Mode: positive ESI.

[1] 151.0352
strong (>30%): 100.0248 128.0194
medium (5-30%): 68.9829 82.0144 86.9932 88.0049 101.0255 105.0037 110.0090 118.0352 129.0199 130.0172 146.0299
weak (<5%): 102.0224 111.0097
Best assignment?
Reads as magnesium adduct ion (MgC5H7N2O2+). (p = 0.79). Retention 4.8 min.

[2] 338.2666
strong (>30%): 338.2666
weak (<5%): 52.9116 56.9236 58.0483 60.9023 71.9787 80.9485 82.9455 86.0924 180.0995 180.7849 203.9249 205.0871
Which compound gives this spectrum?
Composition C18H37NNaO3+; not identified further. This ion alone may not settle the call. Retention 4.7 min.

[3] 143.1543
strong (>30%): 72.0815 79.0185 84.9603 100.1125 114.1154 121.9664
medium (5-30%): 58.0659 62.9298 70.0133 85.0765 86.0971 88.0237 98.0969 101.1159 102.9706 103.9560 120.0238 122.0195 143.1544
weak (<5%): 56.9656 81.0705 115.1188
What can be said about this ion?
Ion C8H19N2+, likely [M+H]+ of C8H18N2; structure open. Retention 4.5 min.

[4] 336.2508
strong (>30%): 180.0995 [C8H15NNaO2+] 336.2507 [C18H35NNaO3+ precursor]
medium (5-30%): 194.1151 [C9H17NNaO2+]
weak (<5%): 80.9484 181.1026
Annotation?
Tentative composition C18H35NNaO3+. A better scan would help confirm this. (p = 0.73). Retention 4.7 min.
Structure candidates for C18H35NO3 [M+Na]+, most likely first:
  33% N-palmitoylglycine, CCCCCCCCCCCCCCCC(=O)NCC(=O)O
  4% 9-(nonanoylamino)nonanoic Acid, CCCCCCCCC(=O)NCCCCCCCCC(=O)O
  63% something else

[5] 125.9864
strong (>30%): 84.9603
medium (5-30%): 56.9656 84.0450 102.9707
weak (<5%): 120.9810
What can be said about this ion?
Reads as calcium adduct ion (CaC3H4NO2+). (p = 0.65). Retention 4.5 min.

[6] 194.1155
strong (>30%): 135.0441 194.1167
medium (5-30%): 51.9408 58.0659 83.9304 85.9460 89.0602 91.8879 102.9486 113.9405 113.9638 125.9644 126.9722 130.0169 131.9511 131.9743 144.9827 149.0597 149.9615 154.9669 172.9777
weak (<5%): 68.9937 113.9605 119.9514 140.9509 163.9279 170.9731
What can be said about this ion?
Reads as inorganic or metal-containing ion. A better scan would help confirm this. (p = 0.78). Retention 4.5 min.

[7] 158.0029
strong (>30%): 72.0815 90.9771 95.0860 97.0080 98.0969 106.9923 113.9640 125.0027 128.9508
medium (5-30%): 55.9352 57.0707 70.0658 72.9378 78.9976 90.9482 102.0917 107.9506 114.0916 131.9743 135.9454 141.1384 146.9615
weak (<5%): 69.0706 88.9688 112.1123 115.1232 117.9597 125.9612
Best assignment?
Formula: undetermined. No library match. Retention 4.6 min.

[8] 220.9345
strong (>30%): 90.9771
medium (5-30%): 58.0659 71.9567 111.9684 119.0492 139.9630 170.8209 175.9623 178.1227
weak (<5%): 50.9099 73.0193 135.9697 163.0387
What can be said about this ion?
Reads as inorganic or metal-containing ion. (p = 0.80). Retention 4.8 min.

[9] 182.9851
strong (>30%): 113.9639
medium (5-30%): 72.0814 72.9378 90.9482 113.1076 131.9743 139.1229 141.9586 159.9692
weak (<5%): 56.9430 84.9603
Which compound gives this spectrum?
Reads as inorganic or metal-containing ion. (p = 0.80). Retention 4.6 min.

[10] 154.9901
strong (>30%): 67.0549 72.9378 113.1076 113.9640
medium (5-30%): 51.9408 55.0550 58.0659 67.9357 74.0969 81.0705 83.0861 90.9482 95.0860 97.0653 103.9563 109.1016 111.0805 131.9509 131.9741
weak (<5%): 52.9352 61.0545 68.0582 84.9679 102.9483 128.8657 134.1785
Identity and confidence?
Reads as iron adduct ion (FeC4H7N2O+). (p = 0.94). Retention 4.6 min.

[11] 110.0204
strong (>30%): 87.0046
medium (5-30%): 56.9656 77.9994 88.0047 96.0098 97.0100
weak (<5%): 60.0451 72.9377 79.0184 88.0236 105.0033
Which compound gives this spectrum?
Reads as magnesium adduct ion (MgC2H4N3O+). A better scan would help confirm this. (p = 0.89). Retention 4.6 min.

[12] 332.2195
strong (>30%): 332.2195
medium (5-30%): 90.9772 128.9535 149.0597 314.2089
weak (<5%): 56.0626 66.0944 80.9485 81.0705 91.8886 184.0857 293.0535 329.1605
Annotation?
Tentative composition C18H31NNaO3+. A better scan would help confirm this. Retention 4.7 min.

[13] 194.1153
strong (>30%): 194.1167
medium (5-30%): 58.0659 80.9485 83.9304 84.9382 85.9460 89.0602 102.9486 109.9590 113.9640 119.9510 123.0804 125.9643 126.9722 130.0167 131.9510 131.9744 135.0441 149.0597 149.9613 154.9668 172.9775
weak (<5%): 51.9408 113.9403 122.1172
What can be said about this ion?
Reads as inorganic or metal-containing ion. A better scan would help confirm this. (p = 0.73). Retention 4.7 min.

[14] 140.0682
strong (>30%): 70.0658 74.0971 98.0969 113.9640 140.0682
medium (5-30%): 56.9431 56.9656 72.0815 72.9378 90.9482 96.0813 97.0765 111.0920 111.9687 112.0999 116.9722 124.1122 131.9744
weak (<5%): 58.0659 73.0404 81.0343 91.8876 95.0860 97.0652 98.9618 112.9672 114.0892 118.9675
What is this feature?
Formula: undetermined. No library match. Retention 4.5 min.

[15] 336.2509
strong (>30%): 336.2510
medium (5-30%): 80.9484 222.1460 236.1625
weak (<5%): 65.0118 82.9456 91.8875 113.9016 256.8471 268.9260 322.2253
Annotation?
Tentative composition C18H35NNaO3+. A better scan would help confirm this. Retention 4.5 min.

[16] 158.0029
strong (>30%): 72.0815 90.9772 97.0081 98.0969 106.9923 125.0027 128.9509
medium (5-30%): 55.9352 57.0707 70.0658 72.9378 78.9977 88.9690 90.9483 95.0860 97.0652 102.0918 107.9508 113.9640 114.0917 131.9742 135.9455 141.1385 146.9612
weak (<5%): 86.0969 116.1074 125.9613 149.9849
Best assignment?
Formula: undetermined. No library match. Retention 4.4 min.

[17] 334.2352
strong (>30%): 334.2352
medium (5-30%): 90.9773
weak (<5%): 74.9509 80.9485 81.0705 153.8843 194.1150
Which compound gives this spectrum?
Tentative composition C18H33NNaO3+. A better scan would help confirm this. Retention 4.6 min.

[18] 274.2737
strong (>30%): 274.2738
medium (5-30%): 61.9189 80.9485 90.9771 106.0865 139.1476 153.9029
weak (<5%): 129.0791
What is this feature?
Tentative composition C16H36NO2+. Retention 4.7 min.

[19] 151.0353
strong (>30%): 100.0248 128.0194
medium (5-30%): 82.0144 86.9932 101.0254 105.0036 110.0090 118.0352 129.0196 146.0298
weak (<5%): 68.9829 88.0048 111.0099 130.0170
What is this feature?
Reads as magnesium adduct ion (MgC5H7N2O2+). (p = 0.79). Retention 4.6 min.

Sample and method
Instrument: Q Exactive
Study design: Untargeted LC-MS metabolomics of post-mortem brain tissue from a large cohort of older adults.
Sample metadata: run type: blank
Study: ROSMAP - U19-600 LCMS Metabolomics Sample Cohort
